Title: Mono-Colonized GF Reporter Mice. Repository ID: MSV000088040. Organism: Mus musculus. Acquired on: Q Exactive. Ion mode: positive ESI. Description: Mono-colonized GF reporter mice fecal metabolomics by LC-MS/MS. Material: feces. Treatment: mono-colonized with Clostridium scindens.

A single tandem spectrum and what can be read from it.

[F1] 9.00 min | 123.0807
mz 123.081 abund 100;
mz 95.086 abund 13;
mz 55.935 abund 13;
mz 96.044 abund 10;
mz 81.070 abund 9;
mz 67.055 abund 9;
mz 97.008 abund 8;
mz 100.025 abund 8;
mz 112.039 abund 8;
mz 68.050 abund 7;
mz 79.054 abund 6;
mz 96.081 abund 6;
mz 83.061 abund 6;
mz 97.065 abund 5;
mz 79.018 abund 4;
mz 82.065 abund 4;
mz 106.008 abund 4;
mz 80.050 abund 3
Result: Neutral losses: CO to 95.086, C2H2O to 81.070. Fragment formulas: 95.086 C7H11+, 81.070 C6H9+, 79.054 C6H7+, 67.055 C5H7+. Ion formula probably C8H11O+.
